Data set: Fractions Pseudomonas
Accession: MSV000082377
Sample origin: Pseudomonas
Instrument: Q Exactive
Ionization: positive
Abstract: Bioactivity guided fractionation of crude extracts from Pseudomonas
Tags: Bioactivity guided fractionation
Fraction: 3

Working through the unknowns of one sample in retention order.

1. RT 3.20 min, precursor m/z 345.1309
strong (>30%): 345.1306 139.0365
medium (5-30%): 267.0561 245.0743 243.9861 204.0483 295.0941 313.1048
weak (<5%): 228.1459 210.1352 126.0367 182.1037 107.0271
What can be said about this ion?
Tentative composition C17H22NaO6+. This scan alone may not settle the call.

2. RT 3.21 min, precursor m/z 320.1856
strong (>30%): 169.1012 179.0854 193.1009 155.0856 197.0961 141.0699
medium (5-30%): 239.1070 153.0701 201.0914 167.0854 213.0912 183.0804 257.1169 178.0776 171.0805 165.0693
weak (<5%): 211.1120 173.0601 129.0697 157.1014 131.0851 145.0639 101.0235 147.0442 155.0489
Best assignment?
Likely formula C18H22O4 ([M+NH4]+, ion C18H26NO4+).
Fragment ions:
- m/z 141.0699 C11H9+
- m/z 153.0701 C12H9+
- m/z 155.0856 C12H11+
- m/z 165.0693 C13H9+
- m/z 167.0854 C13H11+
- m/z 169.1012 C13H13+
- m/z 171.0805 C12H11O+
- m/z 193.1009 C15H13+
- m/z 201.0914 C13H13O2+
- m/z 211.1120 C15H15O+
- m/z 239.1070 C16H15O2+ (C2H11NO2 lost)
- m/z 257.1169 C16H17O3+ (C2H9NO lost)

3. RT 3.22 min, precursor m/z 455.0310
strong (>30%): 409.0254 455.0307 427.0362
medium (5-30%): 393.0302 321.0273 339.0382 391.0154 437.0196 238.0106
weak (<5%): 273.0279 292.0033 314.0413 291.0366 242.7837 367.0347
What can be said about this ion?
Mass differences fit H2O to 437.0196, CO to 427.0362, CH2O2 to 409.0254, CH2O2 + H2O to 391.0154. Formula candidates: C18H16ClN2O8S+ 0.14. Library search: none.

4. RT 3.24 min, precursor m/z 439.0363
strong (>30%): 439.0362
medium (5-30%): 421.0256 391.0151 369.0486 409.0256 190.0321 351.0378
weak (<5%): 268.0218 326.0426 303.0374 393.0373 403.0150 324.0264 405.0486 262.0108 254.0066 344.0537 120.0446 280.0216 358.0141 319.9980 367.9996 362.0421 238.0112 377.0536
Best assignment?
Mass differences fit H2O to 421.0256, CH2O to 409.0256. No confident formula. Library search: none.

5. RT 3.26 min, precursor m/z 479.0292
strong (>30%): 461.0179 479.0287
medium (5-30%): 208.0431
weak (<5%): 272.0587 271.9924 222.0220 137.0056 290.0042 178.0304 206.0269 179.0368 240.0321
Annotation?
Mass differences fit H2O to 461.0179. Formula candidates: C16H16N4NaO8S2+ 0.12. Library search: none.

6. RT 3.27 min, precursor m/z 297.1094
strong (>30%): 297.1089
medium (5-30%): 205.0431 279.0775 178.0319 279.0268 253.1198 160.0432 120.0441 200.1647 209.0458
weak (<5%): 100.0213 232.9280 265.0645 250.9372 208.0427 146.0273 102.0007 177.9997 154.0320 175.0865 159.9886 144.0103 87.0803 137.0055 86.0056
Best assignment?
Composition C16H18NaO4+; not identified further. Another ion of the same compound would help confirm this.

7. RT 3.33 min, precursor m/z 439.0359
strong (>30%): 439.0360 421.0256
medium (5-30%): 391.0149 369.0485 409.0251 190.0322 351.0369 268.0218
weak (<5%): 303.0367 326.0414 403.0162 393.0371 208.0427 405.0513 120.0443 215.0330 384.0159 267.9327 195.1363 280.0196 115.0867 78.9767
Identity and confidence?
Mass differences fit H2O to 421.0256, CH2O to 409.0251. No confident formula. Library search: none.

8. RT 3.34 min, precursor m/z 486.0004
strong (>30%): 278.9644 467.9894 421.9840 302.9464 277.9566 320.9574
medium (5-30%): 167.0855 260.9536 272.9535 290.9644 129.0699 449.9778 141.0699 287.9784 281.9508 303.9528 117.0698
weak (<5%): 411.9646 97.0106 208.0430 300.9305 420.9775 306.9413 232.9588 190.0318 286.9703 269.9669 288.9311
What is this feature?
Likely inorganic or metal-containing ion.

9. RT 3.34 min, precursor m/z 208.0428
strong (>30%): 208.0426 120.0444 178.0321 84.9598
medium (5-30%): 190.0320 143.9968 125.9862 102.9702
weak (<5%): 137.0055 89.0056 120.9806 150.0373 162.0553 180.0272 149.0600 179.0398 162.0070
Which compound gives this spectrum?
Likely formula C10H9NO2S ([M+H]+, ion C10H10NO2S+).
Fragment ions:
- m/z 89.0056 C3H5OS+
- m/z 120.0444 C7H6NO+ (C3H4OS lost)
- m/z 137.0055 C7H5OS+ (C3H5NO lost)
- m/z 178.0321 C9H8NOS+ (CH2O lost)
- m/z 190.0320 C10H8NOS+ (H2O lost)
- m/z 208.0426 C10H10NO2S+ precursor
Possible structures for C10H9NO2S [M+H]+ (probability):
- 2-(2-hydroxyphenyl)-4,5-dihydro-1,3-thiazole-4-carbaldehyde, O=CC1CSC(c2ccccc2O)=N1 (0.06)
- 2-[5-(hydroxymethyl)-1,3-thiazol-2-yl]phenol, OCc1cnc(-c2ccccc2O)s1 (0.06)
- not listed (0.88)

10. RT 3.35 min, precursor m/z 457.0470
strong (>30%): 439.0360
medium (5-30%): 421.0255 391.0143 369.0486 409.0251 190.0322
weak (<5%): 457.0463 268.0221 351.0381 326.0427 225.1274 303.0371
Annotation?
Mass differences fit H2O to 439.0360, 2 H2O to 421.0255. Formula candidates: C18H18ClN2O8S+ 0.08. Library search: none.

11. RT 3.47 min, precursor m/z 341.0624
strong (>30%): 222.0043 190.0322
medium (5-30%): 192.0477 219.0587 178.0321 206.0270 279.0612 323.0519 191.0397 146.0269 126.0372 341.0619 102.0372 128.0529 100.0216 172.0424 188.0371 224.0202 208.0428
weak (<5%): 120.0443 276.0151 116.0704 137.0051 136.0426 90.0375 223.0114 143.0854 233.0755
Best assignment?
Likely formula C14H16N2O4S2 ([M+H]+, ion C14H17N2O4S2+). Class: Carboxylic acids and derivatives.
Fragment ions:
- m/z 100.0216 C4H6NS+
- m/z 102.0372 C4H8NS+
- m/z 120.0443 C7H6NO+
- m/z 126.0372 C6H8NS+
- m/z 128.0529 C6H10NS+
- m/z 146.0269 C5H8NO2S+
- m/z 172.0424 C7H10NO2S+
- m/z 178.0321 C9H8NOS+
- m/z 188.0371 C7H10NO3S+
- m/z 190.0322 C10H8NOS+
- m/z 191.0397 C10H9NOS+•
- m/z 192.0477 C10H10NOS+
- m/z 206.0270 C10H8NO2S+
- m/z 208.0428 C10H10NO2S+
- m/z 219.0587 C11H11N2OS+
- m/z 222.0043 C10H8NOS2+
- m/z 224.0202 C10H10NOS2+
- m/z 276.0151 C13H10NO2S2+ (CH7NO2 lost)
- m/z 279.0612 C13H15N2OS2+ (CH2O3 lost)
- m/z 323.0519 C14H15N2O3S2+ (H2O lost)
- m/z 341.0619 C14H17N2O4S2+ precursor

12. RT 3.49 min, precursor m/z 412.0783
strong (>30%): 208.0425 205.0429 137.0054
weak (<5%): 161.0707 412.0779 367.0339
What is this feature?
Likely formula C20H17N3O3S2 ([M+H]+, ion C20H18N3O3S2+). This scan alone may not settle the call.
Fragment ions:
- m/z 137.0054 C7H5OS+
- m/z 205.0429 C10H9N2OS+
- m/z 208.0425 C10H10NO2S+
- m/z 412.0779 C20H18N3O3S2+ precursor

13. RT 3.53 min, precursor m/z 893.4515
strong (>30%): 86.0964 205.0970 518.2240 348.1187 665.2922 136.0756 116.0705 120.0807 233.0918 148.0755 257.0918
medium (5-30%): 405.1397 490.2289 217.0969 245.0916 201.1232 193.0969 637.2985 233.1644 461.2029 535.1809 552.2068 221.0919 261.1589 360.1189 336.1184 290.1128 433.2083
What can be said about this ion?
Small ions: 120.0807 C8H10N+, 116.0705 C5H10NO2+, 86.0964 C5H12N+. Possible markers: 120.0807 (phenylalanine immonium), 86.0964 (leucine or isoleucine immonium). No confident formula. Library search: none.

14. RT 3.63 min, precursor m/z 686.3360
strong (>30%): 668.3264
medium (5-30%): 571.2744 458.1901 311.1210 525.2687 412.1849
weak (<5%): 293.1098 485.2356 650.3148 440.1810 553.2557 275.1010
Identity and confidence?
Tentative composition C32H49N5NaO10+. Another ion of the same compound would help confirm this.
Fragment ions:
- m/z 668.3264 C32H47N5NaO9+ (H2O lost)

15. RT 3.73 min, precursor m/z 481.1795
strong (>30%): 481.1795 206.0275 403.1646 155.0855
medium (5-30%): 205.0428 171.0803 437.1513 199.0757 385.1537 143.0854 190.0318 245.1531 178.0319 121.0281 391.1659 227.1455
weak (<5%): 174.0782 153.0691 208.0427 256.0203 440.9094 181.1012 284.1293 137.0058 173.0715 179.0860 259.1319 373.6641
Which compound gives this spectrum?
Small ions: 155.0855 C12H11+, 143.0854 C11H11+. Formula candidates: C26H29N2O5S+ 0.22. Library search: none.
